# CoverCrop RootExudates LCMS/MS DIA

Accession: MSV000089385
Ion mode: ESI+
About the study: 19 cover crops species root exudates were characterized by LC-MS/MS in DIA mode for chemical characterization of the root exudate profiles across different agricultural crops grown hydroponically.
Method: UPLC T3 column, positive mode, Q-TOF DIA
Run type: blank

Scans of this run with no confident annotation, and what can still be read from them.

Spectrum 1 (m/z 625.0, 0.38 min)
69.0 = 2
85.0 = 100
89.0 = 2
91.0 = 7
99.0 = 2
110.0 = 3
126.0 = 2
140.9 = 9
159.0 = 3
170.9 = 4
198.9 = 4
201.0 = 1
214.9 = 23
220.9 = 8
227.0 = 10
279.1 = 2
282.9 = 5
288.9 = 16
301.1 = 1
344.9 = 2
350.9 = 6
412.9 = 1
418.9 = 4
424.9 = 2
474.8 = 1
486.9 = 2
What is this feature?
Reads as inorganic or metal-containing ion.

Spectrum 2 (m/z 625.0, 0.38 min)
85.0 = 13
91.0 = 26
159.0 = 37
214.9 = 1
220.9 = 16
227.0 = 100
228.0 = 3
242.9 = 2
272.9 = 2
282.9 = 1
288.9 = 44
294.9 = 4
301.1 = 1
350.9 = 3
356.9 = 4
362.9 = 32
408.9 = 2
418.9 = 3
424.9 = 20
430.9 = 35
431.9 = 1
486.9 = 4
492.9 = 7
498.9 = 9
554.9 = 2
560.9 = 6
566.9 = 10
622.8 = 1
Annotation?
Reads as inorganic or metal-containing ion.

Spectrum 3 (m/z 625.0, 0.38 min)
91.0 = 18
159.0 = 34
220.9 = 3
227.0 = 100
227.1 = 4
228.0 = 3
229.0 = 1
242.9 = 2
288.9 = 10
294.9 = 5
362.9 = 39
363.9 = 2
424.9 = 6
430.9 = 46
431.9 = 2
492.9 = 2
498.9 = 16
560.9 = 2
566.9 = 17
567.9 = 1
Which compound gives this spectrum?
Reads as inorganic or metal-containing ion.

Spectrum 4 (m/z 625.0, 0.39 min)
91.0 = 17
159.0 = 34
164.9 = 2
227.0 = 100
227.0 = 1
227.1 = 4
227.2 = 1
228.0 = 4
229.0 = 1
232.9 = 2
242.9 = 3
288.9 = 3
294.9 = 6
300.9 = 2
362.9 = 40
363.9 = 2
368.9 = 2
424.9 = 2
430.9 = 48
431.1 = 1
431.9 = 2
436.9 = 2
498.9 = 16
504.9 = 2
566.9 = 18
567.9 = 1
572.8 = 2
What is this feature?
Reads as inorganic or metal-containing ion.

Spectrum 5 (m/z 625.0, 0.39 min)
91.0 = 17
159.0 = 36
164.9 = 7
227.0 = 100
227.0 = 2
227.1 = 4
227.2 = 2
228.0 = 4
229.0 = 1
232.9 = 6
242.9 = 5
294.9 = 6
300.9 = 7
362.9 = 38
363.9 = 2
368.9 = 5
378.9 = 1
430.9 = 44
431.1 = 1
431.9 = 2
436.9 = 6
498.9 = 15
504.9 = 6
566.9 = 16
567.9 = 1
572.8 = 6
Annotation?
Reads as inorganic or metal-containing ion.

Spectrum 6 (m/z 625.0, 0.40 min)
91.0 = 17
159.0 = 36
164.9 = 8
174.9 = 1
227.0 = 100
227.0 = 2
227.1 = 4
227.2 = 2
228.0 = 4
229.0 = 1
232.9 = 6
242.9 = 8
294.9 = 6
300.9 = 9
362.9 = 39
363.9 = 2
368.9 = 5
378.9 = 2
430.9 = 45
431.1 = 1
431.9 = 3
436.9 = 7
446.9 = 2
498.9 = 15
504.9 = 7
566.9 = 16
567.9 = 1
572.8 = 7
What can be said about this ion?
Reads as inorganic or metal-containing ion.

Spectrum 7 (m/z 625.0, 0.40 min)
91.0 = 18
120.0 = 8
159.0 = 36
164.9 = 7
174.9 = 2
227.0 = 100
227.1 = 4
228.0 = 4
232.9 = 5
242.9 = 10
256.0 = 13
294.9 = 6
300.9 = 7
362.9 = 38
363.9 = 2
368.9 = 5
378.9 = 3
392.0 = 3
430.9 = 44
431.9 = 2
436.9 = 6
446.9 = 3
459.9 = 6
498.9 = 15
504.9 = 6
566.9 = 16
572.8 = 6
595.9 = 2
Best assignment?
Reads as inorganic or metal-containing ion.

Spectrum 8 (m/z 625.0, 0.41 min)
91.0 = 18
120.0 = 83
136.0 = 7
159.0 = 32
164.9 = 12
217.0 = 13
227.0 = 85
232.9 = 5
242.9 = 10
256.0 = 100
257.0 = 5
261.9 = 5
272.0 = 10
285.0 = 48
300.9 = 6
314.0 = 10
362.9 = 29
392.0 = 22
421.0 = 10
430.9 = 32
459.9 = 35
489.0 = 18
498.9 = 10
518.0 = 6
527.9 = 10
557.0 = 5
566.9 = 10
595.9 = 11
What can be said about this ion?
Reads as inorganic or metal-containing ion.
